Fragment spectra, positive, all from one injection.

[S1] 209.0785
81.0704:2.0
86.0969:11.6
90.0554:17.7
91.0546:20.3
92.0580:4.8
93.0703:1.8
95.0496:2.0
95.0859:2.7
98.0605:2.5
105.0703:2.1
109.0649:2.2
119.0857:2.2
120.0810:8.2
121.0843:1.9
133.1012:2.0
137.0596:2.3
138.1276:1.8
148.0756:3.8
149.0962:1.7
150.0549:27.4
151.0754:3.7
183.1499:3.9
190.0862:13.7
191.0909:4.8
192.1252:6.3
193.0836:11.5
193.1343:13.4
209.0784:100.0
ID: By mass alone: 109.0649 C7H9O+, 95.0859 C7H11+, 90.0554 C3H8NO2+. It comes off at 124 s.

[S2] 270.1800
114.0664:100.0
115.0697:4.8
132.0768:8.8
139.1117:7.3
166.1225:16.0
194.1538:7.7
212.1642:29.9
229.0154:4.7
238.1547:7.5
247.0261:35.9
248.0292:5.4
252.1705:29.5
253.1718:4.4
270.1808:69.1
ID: Best ion formula, uncertain: C13H24N3O3+. This scan alone may not settle the call. Estimated probability 0.54. It comes off at 137 s.

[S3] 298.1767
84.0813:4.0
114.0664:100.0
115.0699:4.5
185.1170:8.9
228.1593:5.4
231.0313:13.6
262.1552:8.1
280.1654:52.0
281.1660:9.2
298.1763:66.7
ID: Ranked ion formulas (unconfirmed): C14H24N3O4+ (72% of fragment height). The first would be C14H23N3O4 as [M+H]+. If C14H24N3O4+: fragment formulas: 280.1654 C14H22N3O3+, 185.1170 C10H17O3+, 114.0664 C4H8N3O+. It comes off at 120 s.

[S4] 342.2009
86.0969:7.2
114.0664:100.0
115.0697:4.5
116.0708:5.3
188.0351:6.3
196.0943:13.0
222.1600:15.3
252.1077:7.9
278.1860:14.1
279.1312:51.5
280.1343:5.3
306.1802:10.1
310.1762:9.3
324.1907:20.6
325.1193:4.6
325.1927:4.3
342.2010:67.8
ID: Mass differences fit H2O to 324.1907, 2 H2O to 306.1802, CH2O2 + H2O to 278.1860. By mass alone: 116.0708 C5H10NO2+, 114.0664 C4H8N3O+, 86.0969 C5H12N+. It comes off at 128 s.

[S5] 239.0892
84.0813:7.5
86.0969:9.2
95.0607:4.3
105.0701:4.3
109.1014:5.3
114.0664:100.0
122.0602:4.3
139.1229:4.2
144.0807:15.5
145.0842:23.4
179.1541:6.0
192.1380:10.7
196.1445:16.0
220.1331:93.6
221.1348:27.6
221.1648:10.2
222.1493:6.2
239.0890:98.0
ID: By mass alone: 144.0807 C10H10N+, 114.0664 C4H8N3O+, 86.0969 C5H12N+. It comes off at 132 s.

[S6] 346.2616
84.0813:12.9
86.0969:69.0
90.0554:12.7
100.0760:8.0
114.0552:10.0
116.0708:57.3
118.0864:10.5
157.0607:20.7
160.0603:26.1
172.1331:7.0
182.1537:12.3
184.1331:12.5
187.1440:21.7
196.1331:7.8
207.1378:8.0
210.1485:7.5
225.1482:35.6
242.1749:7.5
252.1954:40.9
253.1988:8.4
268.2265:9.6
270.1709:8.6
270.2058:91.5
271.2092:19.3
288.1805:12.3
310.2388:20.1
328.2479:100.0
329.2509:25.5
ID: By mass alone: 116.0708 C5H10NO2+, 86.0969 C5H12N+, 84.0813 C5H10N+. It comes off at 132 s.

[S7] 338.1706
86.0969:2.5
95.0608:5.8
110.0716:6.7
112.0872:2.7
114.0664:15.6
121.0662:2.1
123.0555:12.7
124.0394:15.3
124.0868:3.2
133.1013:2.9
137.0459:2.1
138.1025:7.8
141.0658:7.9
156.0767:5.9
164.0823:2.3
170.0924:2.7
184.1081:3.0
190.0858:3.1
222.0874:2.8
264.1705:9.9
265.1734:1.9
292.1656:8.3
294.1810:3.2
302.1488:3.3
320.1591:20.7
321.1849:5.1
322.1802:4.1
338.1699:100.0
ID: Best ion formula, uncertain: C16H24N3O5+. This spectrum alone may not be enough to confirm it. Estimated probability 0.64. It comes off at 120 s.

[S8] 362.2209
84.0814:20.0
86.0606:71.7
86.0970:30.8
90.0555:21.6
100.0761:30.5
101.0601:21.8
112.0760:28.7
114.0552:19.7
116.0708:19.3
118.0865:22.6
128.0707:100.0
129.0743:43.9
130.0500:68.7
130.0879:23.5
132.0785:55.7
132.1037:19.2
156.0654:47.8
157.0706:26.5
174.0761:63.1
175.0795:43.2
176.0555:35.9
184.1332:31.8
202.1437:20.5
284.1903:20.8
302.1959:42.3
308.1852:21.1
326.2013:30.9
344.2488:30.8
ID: Mass differences fit 2 H2O to 326.2013. By mass alone: 130.0500 C5H8NO3+, 128.0707 C6H10NO2+, 86.0606 C4H8NO+. It comes off at 134 s.

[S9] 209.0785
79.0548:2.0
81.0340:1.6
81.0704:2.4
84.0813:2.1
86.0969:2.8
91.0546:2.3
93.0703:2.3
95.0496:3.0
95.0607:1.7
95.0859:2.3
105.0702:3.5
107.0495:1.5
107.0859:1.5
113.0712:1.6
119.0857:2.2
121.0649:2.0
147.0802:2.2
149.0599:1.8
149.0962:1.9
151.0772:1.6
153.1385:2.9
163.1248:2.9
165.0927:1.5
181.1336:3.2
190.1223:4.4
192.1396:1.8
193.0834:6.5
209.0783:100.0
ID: By mass alone: 95.0859 C7H11+, 95.0496 C6H7O+, 81.0704 C6H9+. It comes off at 118 s.

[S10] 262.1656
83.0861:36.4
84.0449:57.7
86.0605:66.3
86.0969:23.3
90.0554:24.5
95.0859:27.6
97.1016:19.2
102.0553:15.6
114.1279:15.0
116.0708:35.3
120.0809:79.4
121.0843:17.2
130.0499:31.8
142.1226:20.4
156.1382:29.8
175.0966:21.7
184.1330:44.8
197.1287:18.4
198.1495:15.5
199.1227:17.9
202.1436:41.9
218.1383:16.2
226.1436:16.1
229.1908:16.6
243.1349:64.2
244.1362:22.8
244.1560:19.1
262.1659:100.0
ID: Fragments: 202.1436 C10H20NO3+, 184.1330 C10H18NO2+, 120.0809 C8H10N+, 86.0605 C4H8NO+, 84.0449 C4H6NO+, 83.0861 C6H11+. Best ion formula, uncertain: C12H24NO5+. Estimated probability 0.59. It comes off at 120 s.

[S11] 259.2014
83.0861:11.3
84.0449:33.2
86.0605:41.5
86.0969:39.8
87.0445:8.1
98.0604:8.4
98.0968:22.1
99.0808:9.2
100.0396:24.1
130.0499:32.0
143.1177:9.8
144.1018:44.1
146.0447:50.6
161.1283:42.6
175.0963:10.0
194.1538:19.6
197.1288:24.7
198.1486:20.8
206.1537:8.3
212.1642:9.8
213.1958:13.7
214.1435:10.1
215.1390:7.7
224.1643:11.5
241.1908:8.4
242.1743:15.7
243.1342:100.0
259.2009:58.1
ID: Best ion formula, uncertain: C13H27N2O3+. Estimated probability 0.72. It comes off at 124 s.

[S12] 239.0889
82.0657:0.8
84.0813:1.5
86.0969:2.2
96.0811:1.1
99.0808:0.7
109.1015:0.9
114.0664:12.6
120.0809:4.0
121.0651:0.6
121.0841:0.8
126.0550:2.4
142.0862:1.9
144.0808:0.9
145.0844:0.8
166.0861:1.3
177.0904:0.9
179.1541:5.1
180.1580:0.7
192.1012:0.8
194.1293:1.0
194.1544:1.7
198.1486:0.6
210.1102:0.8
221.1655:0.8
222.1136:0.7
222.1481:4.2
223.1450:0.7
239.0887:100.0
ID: By mass alone: 120.0809 C8H10N+, 114.0664 C4H8N3O+, 86.0969 C5H12N+. It comes off at 126 s.

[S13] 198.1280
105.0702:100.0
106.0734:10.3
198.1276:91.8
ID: C14H16N+; most likely C14H16N as [M]+. No structure assigned. Estimated probability 0.82. It comes off at 122 s.
Possible structures for C14H16N [M]+ (probability): 0.07 4-methyl-1-[(3-methylphenyl)methyl]pyridin-1-ium, Cc1cc[n+](Cc2cccc(C)c2)cc1 | 0.05 3-methyl-1-[(3-methylphenyl)methyl]pyridin-1-ium, Cc1cccc(C[n+]2cccc(C)c2)c1 | 0.88 other

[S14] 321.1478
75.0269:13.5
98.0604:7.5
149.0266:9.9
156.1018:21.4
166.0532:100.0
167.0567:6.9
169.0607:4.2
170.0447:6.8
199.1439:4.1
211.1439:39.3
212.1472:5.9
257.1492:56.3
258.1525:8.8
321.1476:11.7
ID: Ranked ion formulas (unconfirmed): C13H25N2O5S+ (93% of fragment height). The first would be C13H24N2O5S as [M+H]+. By mass alone: 98.0604 C5H8NO+. It comes off at 128 s.

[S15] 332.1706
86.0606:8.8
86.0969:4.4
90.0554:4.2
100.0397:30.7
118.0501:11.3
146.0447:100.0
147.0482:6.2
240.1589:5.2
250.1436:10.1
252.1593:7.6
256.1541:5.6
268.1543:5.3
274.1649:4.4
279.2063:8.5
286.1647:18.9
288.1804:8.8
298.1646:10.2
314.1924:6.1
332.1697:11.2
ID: C15H26NO7+; most likely C15H25NO7 as [M+H]+. No structure assigned. Estimated probability 0.76. It comes off at 118 s.

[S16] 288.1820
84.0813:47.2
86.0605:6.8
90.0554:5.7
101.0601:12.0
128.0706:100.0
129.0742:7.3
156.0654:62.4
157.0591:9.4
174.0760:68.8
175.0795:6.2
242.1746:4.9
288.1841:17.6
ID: C14H26NO5+; most likely C14H25NO5 as [M+H]+. No structure assigned. Estimated probability 0.87. It comes off at 136 s.

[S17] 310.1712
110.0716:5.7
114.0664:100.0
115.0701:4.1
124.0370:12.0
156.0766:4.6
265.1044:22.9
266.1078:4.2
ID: By mass alone: 114.0664 C4H8N3O+, 110.0716 C5H8N3+. It comes off at 124 s.

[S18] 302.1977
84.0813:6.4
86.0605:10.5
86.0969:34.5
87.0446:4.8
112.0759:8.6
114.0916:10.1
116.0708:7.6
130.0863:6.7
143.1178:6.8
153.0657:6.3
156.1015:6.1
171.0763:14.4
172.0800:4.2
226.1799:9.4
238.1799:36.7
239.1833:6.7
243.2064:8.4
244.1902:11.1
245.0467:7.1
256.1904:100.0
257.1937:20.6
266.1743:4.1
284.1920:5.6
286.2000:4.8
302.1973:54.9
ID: By mass alone: 114.0916 C6H12NO+, 86.0969 C5H12N+, 86.0605 C4H8NO+. It comes off at 133 s.

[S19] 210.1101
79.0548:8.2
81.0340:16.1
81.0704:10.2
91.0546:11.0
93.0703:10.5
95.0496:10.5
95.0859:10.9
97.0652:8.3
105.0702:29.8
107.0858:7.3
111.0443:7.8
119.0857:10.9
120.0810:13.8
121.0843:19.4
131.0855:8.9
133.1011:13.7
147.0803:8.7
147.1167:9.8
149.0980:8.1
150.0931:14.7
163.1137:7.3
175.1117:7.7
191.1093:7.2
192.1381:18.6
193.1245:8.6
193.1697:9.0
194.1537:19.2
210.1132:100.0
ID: By mass alone: 97.0652 C6H9O+, 95.0859 C7H11+, 81.0704 C6H9+. It comes off at 137 s.

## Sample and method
Source given for the study: Homo sapiens
MS platform: Q Exactive
Preparation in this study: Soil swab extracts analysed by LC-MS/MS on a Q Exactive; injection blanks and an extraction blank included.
Health: post rupture
Time: 14 days since placement
Treatment: corpse decomposition
Material: soil beneath corpse left hip
Setting: pine forest
Dataset: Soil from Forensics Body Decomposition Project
